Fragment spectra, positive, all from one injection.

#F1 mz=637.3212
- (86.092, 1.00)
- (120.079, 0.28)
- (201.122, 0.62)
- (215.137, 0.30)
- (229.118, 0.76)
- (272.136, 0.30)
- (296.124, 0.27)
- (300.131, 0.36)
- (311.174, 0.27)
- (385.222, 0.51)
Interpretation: Best ion formula, uncertain: C29H45N6O10+. Elutes at 229 s.
Peaks:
  229.118: C10H17N2O4+
  296.124: C13H18N3O5+

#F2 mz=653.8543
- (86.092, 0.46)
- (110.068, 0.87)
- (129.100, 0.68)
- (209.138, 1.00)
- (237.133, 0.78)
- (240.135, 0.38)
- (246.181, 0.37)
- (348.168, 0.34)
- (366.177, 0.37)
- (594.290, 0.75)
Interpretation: Unassigned. Elutes at 220 s.

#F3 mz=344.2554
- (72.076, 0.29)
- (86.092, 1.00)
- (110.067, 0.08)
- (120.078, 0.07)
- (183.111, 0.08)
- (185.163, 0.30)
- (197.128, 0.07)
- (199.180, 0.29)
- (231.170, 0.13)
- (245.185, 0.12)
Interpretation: Best ion formula, uncertain: C17H34N3O4+. This scan alone may not settle the call. Some main peaks are unassigned, so the spectrum may be mixed. Elutes at 228 s.

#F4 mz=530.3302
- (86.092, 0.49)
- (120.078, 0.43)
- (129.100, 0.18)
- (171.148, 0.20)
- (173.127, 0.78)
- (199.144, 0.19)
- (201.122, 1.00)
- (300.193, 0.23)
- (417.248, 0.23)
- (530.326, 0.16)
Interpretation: Ion C23H44N7O7+, likely [M+H]+ of C23H43N7O7; structure open. This scan alone may not settle the call. Elutes at 244 s.
Peaks:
  171.148: C9H19N2O+
  199.144: C10H19N2O2+
  417.248: C22H33N4O4+ (loss of CH11N3O3)
  530.326: precursor

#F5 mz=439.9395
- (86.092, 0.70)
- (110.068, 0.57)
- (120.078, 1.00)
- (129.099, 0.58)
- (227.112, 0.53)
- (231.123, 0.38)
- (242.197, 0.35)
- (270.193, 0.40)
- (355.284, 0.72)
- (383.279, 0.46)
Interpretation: No annotation. Elutes at 229 s.

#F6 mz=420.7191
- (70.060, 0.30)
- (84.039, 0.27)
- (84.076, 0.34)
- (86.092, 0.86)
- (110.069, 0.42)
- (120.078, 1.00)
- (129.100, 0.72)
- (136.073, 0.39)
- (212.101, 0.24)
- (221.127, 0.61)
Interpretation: No annotation. Elutes at 210 s.

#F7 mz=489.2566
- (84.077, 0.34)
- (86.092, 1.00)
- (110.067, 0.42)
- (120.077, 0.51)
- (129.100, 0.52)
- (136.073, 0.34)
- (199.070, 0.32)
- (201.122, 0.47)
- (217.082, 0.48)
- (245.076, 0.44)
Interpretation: Best ion formula, uncertain: C21H37N4O9+. This scan alone may not settle the call. Elutes at 221 s.
Peaks:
  199.070: C8H11N2O4+
  217.082: C8H13N2O5+
  245.076: C9H13N2O6+

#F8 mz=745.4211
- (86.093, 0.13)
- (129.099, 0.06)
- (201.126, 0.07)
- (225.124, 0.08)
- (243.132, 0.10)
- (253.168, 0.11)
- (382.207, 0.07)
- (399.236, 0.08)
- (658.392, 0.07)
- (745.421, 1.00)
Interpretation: Best ion formula, uncertain: C32H66NaO17+. This ion alone may not settle the call. Elutes at 217 s.

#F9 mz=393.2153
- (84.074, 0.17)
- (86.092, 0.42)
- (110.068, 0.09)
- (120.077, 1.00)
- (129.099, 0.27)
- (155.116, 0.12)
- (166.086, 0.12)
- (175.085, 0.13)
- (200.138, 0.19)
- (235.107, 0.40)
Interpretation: Best ion formula, uncertain: C19H29N4O5+. The call may need more than this one scan. Elutes at 235 s.
Peaks:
  166.086: C9H12NO2+
  200.138: C9H18N3O2+ (loss of C10H11NO3)
  235.107: C12H15N2O3+ (loss of C7H14N2O2)

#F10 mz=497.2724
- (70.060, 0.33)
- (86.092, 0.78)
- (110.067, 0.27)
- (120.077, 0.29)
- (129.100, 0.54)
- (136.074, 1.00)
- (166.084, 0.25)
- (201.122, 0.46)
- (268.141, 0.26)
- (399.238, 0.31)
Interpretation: Best ion formula, uncertain: C22H37N6O7+. The call may need more than this one scan. Elutes at 205 s.
Peaks:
  166.084: C7H10N4O+•
Structure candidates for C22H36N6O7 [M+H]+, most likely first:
  10% CCC(C)C(NC(=O)C1CCCN1C(=O)CN)C(=O)N1CCCC1C(=O)NC(CC(N)=O)C(=O)O
  90% none of these

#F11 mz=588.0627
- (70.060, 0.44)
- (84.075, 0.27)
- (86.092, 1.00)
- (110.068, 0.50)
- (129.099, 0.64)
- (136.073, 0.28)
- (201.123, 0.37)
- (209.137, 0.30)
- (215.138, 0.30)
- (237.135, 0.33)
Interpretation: Unassigned. Elutes at 220 s.

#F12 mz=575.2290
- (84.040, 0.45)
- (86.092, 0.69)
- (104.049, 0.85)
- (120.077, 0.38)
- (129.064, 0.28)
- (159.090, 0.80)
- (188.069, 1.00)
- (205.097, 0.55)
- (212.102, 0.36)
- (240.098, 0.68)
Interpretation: Ion C26H35N6O7S+, likely [M+H]+ of C26H34N6O7S; structure open. Elutes at 246 s.
Peaks:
  104.049: C7H6N+
  188.069: C11H10NO2+
  205.097: C11H13N2O2+
  212.102: C9H14N3O3+
  240.098: C10H14N3O4+
Structure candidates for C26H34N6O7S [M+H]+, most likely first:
  16% CSCCC(NC(=O)C(CCC(N)=O)NC(=O)C1CCC(=O)N1)C(=O)NC(Cc1c[nH]c2ccccc12)C(=O)O (in silico)
  84% none of these

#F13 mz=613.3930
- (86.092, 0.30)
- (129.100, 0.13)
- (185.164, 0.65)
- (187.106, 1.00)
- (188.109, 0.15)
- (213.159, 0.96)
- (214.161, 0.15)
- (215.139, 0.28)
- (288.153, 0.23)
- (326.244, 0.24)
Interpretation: Ion C29H53N6O8+, likely [M+H]+ of C29H52N6O8; structure open. Elutes at 231 s.
Peaks:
  185.164: C10H21N2O+
  213.159: C11H21N2O2+
  215.139: C10H19N2O3+

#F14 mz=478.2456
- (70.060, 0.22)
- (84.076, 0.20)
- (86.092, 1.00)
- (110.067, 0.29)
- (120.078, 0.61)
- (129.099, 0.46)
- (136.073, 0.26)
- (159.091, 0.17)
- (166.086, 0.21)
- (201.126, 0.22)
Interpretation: Small ions: 159.091 C10H11N2+. Commonly read as 159.091 (tryptophan immonium), though other structures fit. Elutes at 220 s.

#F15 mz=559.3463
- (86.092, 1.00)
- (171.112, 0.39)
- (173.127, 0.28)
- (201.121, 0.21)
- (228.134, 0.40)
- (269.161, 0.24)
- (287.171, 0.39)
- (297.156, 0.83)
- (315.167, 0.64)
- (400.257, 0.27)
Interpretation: Ion C25H47N6O8+, likely [M+H]+ of C25H46N6O8; structure open. Elutes at 240 s.
Peaks:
  171.112: C8H15N2O2+
  173.127: C8H17N2O2+
  228.134: C10H18N3O3+
  287.171: C12H23N4O4+

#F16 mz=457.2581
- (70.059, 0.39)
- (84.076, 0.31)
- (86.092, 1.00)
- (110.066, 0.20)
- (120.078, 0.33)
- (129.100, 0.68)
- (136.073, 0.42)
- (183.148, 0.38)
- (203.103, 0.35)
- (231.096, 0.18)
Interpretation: No annotation. Elutes at 210 s.

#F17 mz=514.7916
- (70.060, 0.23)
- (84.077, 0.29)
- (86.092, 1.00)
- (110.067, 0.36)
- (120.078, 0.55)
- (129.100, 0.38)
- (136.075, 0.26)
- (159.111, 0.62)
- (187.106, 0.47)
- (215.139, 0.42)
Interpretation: No annotation. Elutes at 228 s.

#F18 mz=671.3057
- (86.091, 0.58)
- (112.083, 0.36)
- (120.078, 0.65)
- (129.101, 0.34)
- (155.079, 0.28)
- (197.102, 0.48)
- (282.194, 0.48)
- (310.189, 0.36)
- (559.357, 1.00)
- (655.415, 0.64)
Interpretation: Unknown. Elutes at 247 s.

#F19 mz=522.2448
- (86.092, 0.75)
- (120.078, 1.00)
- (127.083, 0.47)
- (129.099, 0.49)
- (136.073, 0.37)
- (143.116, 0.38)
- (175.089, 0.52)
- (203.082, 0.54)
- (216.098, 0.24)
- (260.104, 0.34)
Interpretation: Not annotated. Elutes at 230 s.

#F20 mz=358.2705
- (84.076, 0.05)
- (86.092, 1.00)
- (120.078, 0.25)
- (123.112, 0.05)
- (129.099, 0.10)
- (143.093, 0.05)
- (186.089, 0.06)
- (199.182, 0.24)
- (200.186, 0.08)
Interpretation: Best ion formula, uncertain: C18H36N3O4+. The call may need more than this one scan. Some main peaks are unassigned, so the spectrum may be mixed. Elutes at 246 s.

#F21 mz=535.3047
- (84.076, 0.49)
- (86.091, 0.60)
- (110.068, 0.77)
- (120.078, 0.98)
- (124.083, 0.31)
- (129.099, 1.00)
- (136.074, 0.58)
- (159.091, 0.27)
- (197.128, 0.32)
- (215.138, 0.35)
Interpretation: Small ions: 159.091 C10H11N2+. Commonly read as 159.091 (tryptophan immonium), though other structures fit. Elutes at 214 s.

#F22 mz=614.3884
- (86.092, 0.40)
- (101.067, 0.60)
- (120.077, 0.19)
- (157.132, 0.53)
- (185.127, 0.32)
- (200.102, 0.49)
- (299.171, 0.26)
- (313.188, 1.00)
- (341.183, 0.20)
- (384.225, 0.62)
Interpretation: Tentatively CCC(C)C(NC(=O)C(NC(=O)C(C)NC(=O)C(C)N)C(C)C)C(=O)NC(CCC(N)=O)C(=O)NC(CC(C)C)C(=O)O or a related isomer (C28H51N7O8, [M+H]+). Elutes at 239 s.
Peaks:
  200.102: C8H14N3O3+
  299.171: C13H23N4O4+

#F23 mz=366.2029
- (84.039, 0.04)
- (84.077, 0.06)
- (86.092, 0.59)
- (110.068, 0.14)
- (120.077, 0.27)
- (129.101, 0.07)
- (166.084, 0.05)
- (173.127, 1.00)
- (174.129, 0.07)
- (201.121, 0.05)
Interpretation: Composition C18H28N3O5+; not identified further. This scan alone may not settle the call. Elutes at 234 s.

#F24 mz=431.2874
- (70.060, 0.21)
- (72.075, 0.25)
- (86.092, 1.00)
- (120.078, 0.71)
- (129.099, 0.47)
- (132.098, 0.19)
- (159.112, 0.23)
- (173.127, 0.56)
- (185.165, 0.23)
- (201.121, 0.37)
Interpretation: Composition C20H39N4O6+; not identified further. This scan alone may not settle the call. Some main peaks are unassigned, so the spectrum may be mixed. Elutes at 237 s.

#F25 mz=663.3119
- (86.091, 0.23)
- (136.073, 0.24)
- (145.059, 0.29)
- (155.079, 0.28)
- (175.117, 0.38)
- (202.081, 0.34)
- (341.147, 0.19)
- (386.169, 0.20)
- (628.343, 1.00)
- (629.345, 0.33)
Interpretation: No annotation. Elutes at 211 s.

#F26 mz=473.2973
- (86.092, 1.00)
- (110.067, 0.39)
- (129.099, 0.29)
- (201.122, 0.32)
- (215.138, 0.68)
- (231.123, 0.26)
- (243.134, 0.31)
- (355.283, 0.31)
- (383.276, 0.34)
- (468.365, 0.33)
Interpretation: Composition C22H41N4O7+; not identified further. This scan alone may not settle the call. Elutes at 240 s.

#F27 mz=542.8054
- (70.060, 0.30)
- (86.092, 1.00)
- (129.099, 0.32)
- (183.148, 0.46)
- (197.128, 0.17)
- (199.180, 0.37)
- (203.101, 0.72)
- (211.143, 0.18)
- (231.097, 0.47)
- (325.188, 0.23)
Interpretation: Unassigned. Elutes at 227 s.

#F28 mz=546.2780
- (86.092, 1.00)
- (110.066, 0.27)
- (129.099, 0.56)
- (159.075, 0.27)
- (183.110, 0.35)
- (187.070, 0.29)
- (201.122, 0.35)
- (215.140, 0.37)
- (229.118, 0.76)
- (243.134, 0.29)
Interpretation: Ion C23H40N5O10+, likely [M+H]+ of C23H39N5O10; structure open. Elutes at 212 s.
Peaks:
  159.075: C6H11N2O3+
  183.110: C7H13N5O+•
  187.070: C7H11N2O4+
  215.140: C13H17N3+•
  229.118: C10H17N2O4+
  243.134: C11H19N2O4+

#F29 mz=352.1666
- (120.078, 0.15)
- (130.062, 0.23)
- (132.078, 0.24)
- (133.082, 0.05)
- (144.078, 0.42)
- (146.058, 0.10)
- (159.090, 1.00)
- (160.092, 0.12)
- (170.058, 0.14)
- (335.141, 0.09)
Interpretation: Best ion formula, uncertain: C20H22N3O3+. The call may need more than this one scan. Elutes at 244 s.
Peaks:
  130.062: C4H8N3O2+
Structure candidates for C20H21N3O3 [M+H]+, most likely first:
  56% Trp-Phe, NC(Cc1c[nH]c2ccccc12)C(=O)NC(Cc1ccccc1)C(=O)O
  44% none of these

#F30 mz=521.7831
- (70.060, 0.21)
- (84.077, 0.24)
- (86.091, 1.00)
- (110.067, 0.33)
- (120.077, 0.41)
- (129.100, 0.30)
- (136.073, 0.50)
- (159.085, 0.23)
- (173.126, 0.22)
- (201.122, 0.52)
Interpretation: No confident match or formula. Elutes at 222 s.

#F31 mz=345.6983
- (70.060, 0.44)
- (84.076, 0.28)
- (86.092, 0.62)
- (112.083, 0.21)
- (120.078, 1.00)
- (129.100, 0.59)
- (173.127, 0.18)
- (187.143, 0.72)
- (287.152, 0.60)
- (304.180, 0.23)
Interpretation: Not annotated. Elutes at 210 s.

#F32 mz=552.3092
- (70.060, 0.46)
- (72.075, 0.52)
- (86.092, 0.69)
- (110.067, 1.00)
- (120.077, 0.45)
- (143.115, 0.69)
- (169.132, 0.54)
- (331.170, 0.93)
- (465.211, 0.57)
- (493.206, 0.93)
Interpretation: Not annotated. Elutes at 241 s.

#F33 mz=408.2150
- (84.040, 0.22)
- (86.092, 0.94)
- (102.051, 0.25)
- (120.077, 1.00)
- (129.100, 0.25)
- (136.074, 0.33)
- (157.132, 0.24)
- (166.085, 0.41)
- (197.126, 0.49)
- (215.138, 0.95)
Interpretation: Composition C20H30N3O6+; not identified further. This scan alone may not settle the call. Elutes at 233 s.

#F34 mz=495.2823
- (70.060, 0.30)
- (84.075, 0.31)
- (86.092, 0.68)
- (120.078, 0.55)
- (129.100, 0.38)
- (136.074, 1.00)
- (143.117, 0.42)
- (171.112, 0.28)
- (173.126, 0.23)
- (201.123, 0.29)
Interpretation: Best ion formula, uncertain: C22H40N4NaO7+. This ion alone may not settle the call. Elutes at 237 s.
Peaks:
  143.117: C7H15N2O+
  171.112: C8H15N2O2+

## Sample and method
Species: Homo sapiens
Instrument: maXis
Clinical group: cystic fibrosis
Method: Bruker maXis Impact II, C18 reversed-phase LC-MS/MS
Material: sputum
Extract: ethyl acetate and methanol
Data set: Longitudinal CF Sputum Samples
Tags: Cystic Fibrosis
